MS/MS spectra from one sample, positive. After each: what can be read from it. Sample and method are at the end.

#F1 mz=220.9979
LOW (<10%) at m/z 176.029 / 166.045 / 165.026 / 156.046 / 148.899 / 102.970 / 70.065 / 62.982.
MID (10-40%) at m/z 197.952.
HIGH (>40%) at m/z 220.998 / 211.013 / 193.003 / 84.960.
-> Reads as calcium adduct ion (CaC6H5N4O3+). Eluted at 0.4 min.

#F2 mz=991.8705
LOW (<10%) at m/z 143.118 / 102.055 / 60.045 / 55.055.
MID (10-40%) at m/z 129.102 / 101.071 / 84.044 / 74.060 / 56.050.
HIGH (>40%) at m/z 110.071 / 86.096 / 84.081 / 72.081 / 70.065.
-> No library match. Formula: undetermined. Small ions: 143.118 C7H15N2O+, 129.102 C6H13N2O+, 110.071 C5H8N3+, 102.055 C4H8NO2+, 101.071 C4H9N2O+, 86.096 C5H12N+, 84.081 C5H10N+, 84.044 C4H6NO+, 74.060 C3H8NO+, 72.081 C4H10N+, 70.065 C4H8N+, 60.045 C2H6NO+, 56.050 C3H6N+, 55.055 C4H7+. Often a marker: 110.071 (histidine immonium), 86.096 (leucine or isoleucine immonium), 84.081 (lysine or pipecolate immonium); isomers are possible. Eluted at 3.6 min.

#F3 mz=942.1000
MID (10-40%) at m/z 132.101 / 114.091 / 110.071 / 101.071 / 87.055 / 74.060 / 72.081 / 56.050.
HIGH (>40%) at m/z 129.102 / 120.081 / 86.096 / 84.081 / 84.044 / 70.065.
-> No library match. Formula: undetermined. Small ions: 132.101 C6H14NO2+, 129.102 C6H13N2O+, 120.081 C8H10N+, 114.091 C6H12NO+, 110.071 C5H8N3+, 101.071 C4H9N2O+, 87.055 C3H7N2O+, 86.096 C5H12N+, 84.081 C5H10N+, 84.044 C4H6NO+, 74.060 C3H8NO+, 72.081 C4H10N+, 70.065 C4H8N+, 56.050 C3H6N+. Often a marker: 120.081 (phenylalanine immonium), 110.071 (histidine immonium), 86.096 (leucine or isoleucine immonium); isomers are possible. Eluted at 4.2 min.

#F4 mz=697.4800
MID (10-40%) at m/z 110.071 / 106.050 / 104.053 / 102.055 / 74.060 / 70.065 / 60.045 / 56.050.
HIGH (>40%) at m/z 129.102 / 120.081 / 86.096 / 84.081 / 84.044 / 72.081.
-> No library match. Formula: undetermined. Small ions: 129.102 C6H13N2O+, 120.081 C8H10N+, 110.071 C5H8N3+, 106.050 C3H8NO3+, 102.055 C4H8NO2+, 86.096 C5H12N+, 84.081 C5H10N+, 84.044 C4H6NO+, 74.060 C3H8NO+, 72.081 C4H10N+, 70.065 C4H8N+, 60.045 C2H6NO+, 56.050 C3H6N+. Often a marker: 120.081 (phenylalanine immonium), 86.096 (leucine or isoleucine immonium), 84.081 (lysine or pipecolate immonium); isomers are possible. Eluted at 4.3 min.

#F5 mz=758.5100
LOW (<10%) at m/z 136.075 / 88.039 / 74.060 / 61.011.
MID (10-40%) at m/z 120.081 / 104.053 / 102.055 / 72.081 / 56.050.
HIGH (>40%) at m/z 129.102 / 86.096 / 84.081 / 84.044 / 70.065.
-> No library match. Formula: undetermined. Small ions: 136.075 C8H10NO+, 129.102 C6H13N2O+, 120.081 C8H10N+, 102.055 C4H8NO2+, 88.039 C3H6NO2+, 86.096 C5H12N+, 84.081 C5H10N+, 84.044 C4H6NO+, 74.060 C3H8NO+, 72.081 C4H10N+, 70.065 C4H8N+, 56.050 C3H6N+. Often a marker: 120.081 (phenylalanine immonium), 86.096 (leucine or isoleucine immonium), 84.081 (lysine or pipecolate immonium); isomers are possible. Eluted at 4.3 min.

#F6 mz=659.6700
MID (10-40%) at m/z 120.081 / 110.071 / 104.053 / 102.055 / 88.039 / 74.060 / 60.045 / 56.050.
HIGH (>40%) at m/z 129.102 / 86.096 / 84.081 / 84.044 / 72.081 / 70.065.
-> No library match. Formula: undetermined. Small ions: 129.102 C6H13N2O+, 120.081 C8H10N+, 110.071 C5H8N3+, 102.055 C4H8NO2+, 88.039 C3H6NO2+, 86.096 C5H12N+, 84.081 C5H10N+, 84.044 C4H6NO+, 74.060 C3H8NO+, 72.081 C4H10N+, 70.065 C4H8N+, 60.045 C2H6NO+, 56.050 C3H6N+. Often a marker: 120.081 (phenylalanine immonium), 110.071 (histidine immonium), 86.096 (leucine or isoleucine immonium); isomers are possible. Eluted at 4.3 min.

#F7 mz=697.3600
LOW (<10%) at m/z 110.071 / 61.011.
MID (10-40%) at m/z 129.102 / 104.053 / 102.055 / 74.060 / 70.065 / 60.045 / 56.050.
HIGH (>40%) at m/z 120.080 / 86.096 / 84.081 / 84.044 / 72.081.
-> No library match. Formula: undetermined. Small ions: 129.102 C6H13N2O+, 120.080 C8H10N+, 110.071 C5H8N3+, 102.055 C4H8NO2+, 86.096 C5H12N+, 84.081 C5H10N+, 84.044 C4H6NO+, 74.060 C3H8NO+, 72.081 C4H10N+, 70.065 C4H8N+, 60.045 C2H6NO+, 56.050 C3H6N+. Often a marker: 120.080 (phenylalanine immonium), 86.096 (leucine or isoleucine immonium), 84.081 (lysine or pipecolate immonium); isomers are possible. Eluted at 4.4 min.

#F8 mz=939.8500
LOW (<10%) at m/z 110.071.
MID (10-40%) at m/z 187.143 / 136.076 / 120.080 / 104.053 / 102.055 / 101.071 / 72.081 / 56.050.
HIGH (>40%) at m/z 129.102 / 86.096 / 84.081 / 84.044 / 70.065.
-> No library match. Formula: undetermined. Small ions: 136.076 C8H10NO+, 129.102 C6H13N2O+, 120.080 C8H10N+, 110.071 C5H8N3+, 102.055 C4H8NO2+, 101.071 C4H9N2O+, 86.096 C5H12N+, 84.081 C5H10N+, 84.044 C4H6NO+, 72.081 C4H10N+, 70.065 C4H8N+, 56.050 C3H6N+. Often a marker: 136.076 (tyrosine immonium), 120.080 (phenylalanine immonium), 86.096 (leucine or isoleucine immonium); isomers are possible. Eluted at 4.4 min.

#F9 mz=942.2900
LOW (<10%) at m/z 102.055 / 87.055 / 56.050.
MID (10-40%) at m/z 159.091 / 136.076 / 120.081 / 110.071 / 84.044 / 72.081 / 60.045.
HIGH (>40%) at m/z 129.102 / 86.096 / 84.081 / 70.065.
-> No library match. Formula: undetermined. Small ions: 159.091 C10H11N2+, 136.076 C8H10NO+, 129.102 C6H13N2O+, 120.081 C8H10N+, 110.071 C5H8N3+, 102.055 C4H8NO2+, 87.055 C3H7N2O+, 86.096 C5H12N+, 84.081 C5H10N+, 84.044 C4H6NO+, 72.081 C4H10N+, 70.065 C4H8N+, 60.045 C2H6NO+, 56.050 C3H6N+. Often a marker: 136.076 (tyrosine immonium), 120.081 (phenylalanine immonium), 110.071 (histidine immonium); isomers are possible. Eluted at 4.5 min.

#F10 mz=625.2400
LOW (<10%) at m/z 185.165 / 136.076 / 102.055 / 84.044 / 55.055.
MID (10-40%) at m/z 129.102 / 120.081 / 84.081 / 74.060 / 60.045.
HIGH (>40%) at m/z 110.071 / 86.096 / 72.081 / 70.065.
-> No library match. Formula: undetermined. Small ions: 136.076 C8H10NO+, 129.102 C6H13N2O+, 120.081 C8H10N+, 110.071 C5H8N3+, 102.055 C4H8NO2+, 86.096 C5H12N+, 84.081 C5H10N+, 84.044 C4H6NO+, 74.060 C3H8NO+, 72.081 C4H10N+, 70.065 C4H8N+, 60.045 C2H6NO+, 55.055 C4H7+. Often a marker: 120.081 (phenylalanine immonium), 110.071 (histidine immonium), 86.096 (leucine or isoleucine immonium); isomers are possible. Eluted at 4.6 min.

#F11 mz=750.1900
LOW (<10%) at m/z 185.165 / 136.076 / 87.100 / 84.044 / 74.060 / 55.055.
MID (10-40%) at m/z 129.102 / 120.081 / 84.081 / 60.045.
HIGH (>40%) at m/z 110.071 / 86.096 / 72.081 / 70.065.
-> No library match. Formula: undetermined. Small ions: 136.076 C8H10NO+, 129.102 C6H13N2O+, 120.081 C8H10N+, 110.071 C5H8N3+, 86.096 C5H12N+, 84.081 C5H10N+, 84.044 C4H6NO+, 74.060 C3H8NO+, 72.081 C4H10N+, 70.065 C4H8N+, 60.045 C2H6NO+, 55.055 C4H7+. Often a marker: 120.081 (phenylalanine immonium), 110.071 (histidine immonium), 86.096 (leucine or isoleucine immonium); isomers are possible. Eluted at 4.6 min.

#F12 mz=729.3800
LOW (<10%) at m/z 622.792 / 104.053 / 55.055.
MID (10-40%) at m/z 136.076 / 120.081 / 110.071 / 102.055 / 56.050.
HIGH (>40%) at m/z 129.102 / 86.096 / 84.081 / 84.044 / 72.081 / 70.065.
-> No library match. Formula candidates: C35H57N2O14+ 0.11. Small ions: 136.076 C8H10NO+, 129.102 C6H13N2O+, 120.081 C8H10N+, 110.071 C5H8N3+, 102.055 C4H8NO2+, 86.096 C5H12N+, 84.081 C5H10N+, 84.044 C4H6NO+, 72.081 C4H10N+, 70.065 C4H8N+, 56.050 C3H6N+. Often a marker: 120.081 (phenylalanine immonium), 110.071 (histidine immonium), 86.096 (leucine or isoleucine immonium); isomers are possible. Eluted at 4.6 min.

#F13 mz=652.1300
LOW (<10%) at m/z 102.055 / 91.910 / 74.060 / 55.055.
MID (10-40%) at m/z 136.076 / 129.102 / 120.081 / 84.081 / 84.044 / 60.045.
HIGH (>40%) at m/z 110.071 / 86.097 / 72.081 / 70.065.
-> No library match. Formula candidates: C19H30N3O22+ 0.33. Small ions: 136.076 C8H10NO+, 129.102 C6H13N2O+, 120.081 C8H10N+, 110.071 C5H8N3+, 102.055 C4H8NO2+, 86.097 C5H12N+, 84.081 C5H10N+, 84.044 C4H6NO+, 74.060 C3H8NO+, 72.081 C4H10N+, 70.065 C4H8N+, 60.045 C2H6NO+, 55.055 C4H7+. Often a marker: 120.081 (phenylalanine immonium), 110.071 (histidine immonium), 86.097 (leucine or isoleucine immonium); isomers are possible. Eluted at 4.7 min.

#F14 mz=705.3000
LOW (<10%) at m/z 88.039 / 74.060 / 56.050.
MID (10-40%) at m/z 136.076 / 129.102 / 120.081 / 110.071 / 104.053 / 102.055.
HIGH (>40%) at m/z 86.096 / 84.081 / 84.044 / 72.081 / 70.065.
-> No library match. Formula: undetermined. Small ions: 136.076 C8H10NO+, 129.102 C6H13N2O+, 120.081 C8H10N+, 110.071 C5H8N3+, 102.055 C4H8NO2+, 86.096 C5H12N+, 84.081 C5H10N+, 84.044 C4H6NO+, 74.060 C3H8NO+, 72.081 C4H10N+, 70.065 C4H8N+, 56.050 C3H6N+. Often a marker: 136.076 (tyrosine immonium), 120.081 (phenylalanine immonium), 110.071 (histidine immonium); isomers are possible. Eluted at 4.7 min.

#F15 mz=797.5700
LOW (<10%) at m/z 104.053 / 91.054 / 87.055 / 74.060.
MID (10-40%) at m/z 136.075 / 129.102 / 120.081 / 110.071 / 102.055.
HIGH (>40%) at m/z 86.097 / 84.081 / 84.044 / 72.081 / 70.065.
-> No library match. Formula: undetermined. Small ions: 136.075 C8H10NO+, 129.102 C6H13N2O+, 120.081 C8H10N+, 110.071 C5H8N3+, 102.055 C4H8NO2+, 91.054 C7H7+, 87.055 C3H7N2O+, 86.097 C5H12N+, 84.081 C5H10N+, 84.044 C4H6NO+, 72.081 C4H10N+, 70.065 C4H8N+. Often a marker: 136.075 (tyrosine immonium), 120.081 (phenylalanine immonium), 110.071 (histidine immonium); isomers are possible. Eluted at 4.8 min.

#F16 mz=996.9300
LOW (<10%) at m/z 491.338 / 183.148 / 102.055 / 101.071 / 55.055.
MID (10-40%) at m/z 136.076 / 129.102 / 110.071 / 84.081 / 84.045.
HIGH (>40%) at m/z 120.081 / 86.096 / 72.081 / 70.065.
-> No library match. Formula: undetermined. Small ions: 136.076 C8H10NO+, 129.102 C6H13N2O+, 120.081 C8H10N+, 110.071 C5H8N3+, 102.055 C4H8NO2+, 101.071 C4H9N2O+, 86.096 C5H12N+, 84.081 C5H10N+, 84.045 C4H6NO+, 72.081 C4H10N+, 70.065 C4H8N+. Often a marker: 136.076 (tyrosine immonium), 120.081 (phenylalanine immonium), 110.071 (histidine immonium); isomers are possible. Eluted at 5.5 min.

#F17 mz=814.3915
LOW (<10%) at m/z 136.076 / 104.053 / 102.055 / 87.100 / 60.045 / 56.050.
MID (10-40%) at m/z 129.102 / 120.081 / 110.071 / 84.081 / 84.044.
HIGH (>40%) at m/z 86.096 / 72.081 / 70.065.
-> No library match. Formula: undetermined. Small ions: 136.076 C8H10NO+, 129.102 C6H13N2O+, 120.081 C8H10N+, 110.071 C5H8N3+, 102.055 C4H8NO2+, 86.096 C5H12N+, 84.081 C5H10N+, 84.044 C4H6NO+, 72.081 C4H10N+, 70.065 C4H8N+, 56.050 C3H6N+. Often a marker: 120.081 (phenylalanine immonium), 86.096 (leucine or isoleucine immonium), 84.081 (lysine or pipecolate immonium); isomers are possible. Eluted at 5.7 min.

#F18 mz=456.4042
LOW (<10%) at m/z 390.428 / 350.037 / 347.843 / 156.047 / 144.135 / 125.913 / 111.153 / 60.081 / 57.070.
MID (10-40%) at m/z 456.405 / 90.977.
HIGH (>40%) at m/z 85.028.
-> Ion formula C27H54NO4+; adduct and structure open. Class: Fatty Acyls. This scan alone may not settle the call. Eluted at 8.4 min.
Assigned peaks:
  456.405: precursor
  85.028: C4H5O2+
  60.081: C3H10N+
  57.070: C4H9+

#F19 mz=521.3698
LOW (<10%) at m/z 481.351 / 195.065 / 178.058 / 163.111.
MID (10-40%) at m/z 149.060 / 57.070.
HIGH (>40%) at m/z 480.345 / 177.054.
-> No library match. Formula: undetermined. Small ions: 163.111 C11H15O+, 57.070 C4H9+. Eluted at 10.1 min.

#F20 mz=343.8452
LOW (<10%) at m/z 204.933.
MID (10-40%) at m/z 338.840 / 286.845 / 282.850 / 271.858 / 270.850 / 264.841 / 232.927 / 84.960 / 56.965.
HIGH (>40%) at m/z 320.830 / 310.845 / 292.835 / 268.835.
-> Likely inorganic or metal-containing ion. Eluted at 12.0 min.

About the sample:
Organism: Mus musculus
MS platform: Q Exactive
Preparation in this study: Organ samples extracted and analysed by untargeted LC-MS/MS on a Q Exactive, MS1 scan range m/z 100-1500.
Material: brain
Sex: female
Data set: ABX 3D Mouse Plates 22-28
Accession: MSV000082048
